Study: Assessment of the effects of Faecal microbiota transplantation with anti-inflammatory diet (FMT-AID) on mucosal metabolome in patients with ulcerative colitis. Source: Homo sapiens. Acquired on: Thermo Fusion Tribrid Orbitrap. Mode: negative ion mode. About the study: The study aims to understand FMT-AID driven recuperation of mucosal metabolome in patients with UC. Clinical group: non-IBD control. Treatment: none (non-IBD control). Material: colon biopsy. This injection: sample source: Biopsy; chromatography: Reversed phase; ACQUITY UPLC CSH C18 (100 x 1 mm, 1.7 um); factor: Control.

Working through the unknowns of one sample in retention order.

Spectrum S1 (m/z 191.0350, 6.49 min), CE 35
strong (>30%): 58.959 93.034 [C6H5O- (C4H2O3 lost)] 102.949
medium (5-30%): 56.943 85.023 90.929 119.995 138.921 142.090 146.938 147.045 [C9H7O2- (CO2 lost)] 163.830 191.035 [C10H7O4- precursor]
Call: Tentatively 4-Methylesculetin, Cc1cc(=O)oc2cc(O)c(O)cc12 or a related isomer (C10H8O4, [M-H]-).
Candidates for C10H8O4 [M-H]-, with the chance of each: 4-Methylesculetin, Cc1cc(=O)oc2cc(O)c(O)cc12 0.39; something else 0.61

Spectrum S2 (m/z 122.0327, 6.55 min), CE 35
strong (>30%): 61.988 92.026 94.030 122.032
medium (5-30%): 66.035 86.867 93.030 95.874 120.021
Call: Ion formula probably C7H5O2-. What was isolated is the M+1 isotope of that ion.

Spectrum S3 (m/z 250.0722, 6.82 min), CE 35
strong (>30%): 86.025 [C3H4NO2-] 149.981 149.989 149.997 206.082 [C11H12NO3- (CO2 lost)]
medium (5-30%): 149.965 149.973
Call: Ion formula probably C12H12NO5-.
Candidates for C12H13NO5 [M-H]-, with the chance of each: 3-(3-carboxy-5-hydroxyphenyl)pyrrolidine-2-carboxylic acid, O=C(O)c1cc(O)cc(C2CCNC2C(=O)O)c1 0.12; something else 0.88

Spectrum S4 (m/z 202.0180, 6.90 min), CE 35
strong (>30%): 112.040 [C5H6NO2- (C2H2O2S lost)]
medium (5-30%): 61.988
weak (<5%): 116.928
Call: Ion C7H8NO4S-, likely [M-H]- of C7H9NO4S; structure open. The spectrum may be mixed.
Candidates for C7H9NO4S [M-H]-, with the chance of each: CC(=O)C(=O)N1CSCC1C(=O)O (in silico) 0.16; something else 0.84

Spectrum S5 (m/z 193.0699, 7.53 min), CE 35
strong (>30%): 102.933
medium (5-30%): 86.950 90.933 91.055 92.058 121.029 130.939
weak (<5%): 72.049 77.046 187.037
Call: Composition C10H10NO3-; not identified further. What was isolated is the M+1 isotope of that ion. The spectrum may be mixed.

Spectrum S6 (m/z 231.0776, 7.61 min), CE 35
strong (>30%): 92.026 [C6H4O-•] 151.040 [C8H7O3- (C4H4N2 lost)] 156.955 184.950
medium (5-30%): 79.957 80.965 91.055 [C7H7-] 96.960 97.946 102.019 [C3H4NO3-] 136.016 [C7H4O3-•] 140.960 231.077 [C12H11N2O3- precursor]
weak (<5%): 66.029 96.970 99.942 139.946 167.871 175.942
Call: Ion C12H11N2O3-, likely [M-H]- of C12H12N2O3; structure open. The spectrum may be mixed.

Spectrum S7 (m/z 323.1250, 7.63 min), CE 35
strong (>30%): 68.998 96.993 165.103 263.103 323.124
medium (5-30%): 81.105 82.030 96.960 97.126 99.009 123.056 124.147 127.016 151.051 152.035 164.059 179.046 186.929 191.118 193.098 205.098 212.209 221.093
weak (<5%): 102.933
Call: Formula candidates: C15H19N2O6- 0.83. Top candidate: [M-H]- of C15H20N2O6. Under C15H19N2O6-: fragments: 263.103 C13H15N2O4-, 221.093 C11H13N2O3-, 205.098 C11H13N2O2-, 193.098 C10H13N2O2-, 191.118 C11H15N2O-, 179.046 C8H7N2O3-, 165.103 C9H13N2O-, 152.035 C7H6NO3-, 151.051 C7H7N2O2-, 123.056 C6H7N2O-, 99.009 C4H3O3-, 96.993 C4HO3-, 82.030 C4H4NO-, 68.998 C3HO2-. Mass differences fit C2H4O2 to 263.103.

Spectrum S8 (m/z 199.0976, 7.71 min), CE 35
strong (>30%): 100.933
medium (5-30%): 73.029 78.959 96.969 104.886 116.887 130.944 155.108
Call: Ion C10H15O4-, likely [M-H]- of C10H16O4; structure open. Much of the strong signal is not assigned to this ion.

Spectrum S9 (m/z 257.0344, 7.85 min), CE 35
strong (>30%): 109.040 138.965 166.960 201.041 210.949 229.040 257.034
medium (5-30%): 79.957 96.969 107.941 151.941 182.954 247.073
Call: Reads as inorganic or metal-containing ion. The spectrum may be mixed.

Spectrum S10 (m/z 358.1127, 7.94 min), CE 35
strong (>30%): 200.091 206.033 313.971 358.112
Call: Ion formula probably C18H17N2O6-. What was isolated is the M+1 isotope of that ion.

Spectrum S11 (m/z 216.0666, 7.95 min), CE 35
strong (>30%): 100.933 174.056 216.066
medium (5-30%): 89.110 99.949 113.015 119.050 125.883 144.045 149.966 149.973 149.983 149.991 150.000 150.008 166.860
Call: Ion formula probably C12H10NO3-.

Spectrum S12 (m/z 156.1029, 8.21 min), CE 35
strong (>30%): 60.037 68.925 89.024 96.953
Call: Ion formula probably C8H14NO2-. Another ion of the same compound would help confirm this. Much of the strong signal is not assigned to this ion.

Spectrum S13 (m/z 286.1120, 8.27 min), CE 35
strong (>30%): 120.012 [C3H6NO2S-] 151.923
medium (5-30%): 61.988 71.046 82.106 149.907 160.809 165.938 167.918 180.823 195.912 199.080 [C10H15O2S- (C3H5NO2 lost)] 213.945
Call: Ion formula probably C13H20NO4S-.

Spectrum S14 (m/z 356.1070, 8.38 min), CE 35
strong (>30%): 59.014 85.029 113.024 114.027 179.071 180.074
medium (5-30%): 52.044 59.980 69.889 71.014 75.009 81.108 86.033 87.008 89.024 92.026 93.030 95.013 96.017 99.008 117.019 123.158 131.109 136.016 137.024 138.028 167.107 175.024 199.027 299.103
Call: Ion C16H19O9-, likely [M-H]- of C16H20O9; structure open. What was isolated is the M+1 isotope of that ion.

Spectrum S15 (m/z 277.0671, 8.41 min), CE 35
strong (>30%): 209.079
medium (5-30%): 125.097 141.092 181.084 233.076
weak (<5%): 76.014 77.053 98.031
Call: Unassigned.

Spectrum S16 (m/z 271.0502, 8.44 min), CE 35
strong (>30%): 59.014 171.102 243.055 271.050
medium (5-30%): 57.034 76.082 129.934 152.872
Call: Mass differences fit CO to 243.055.
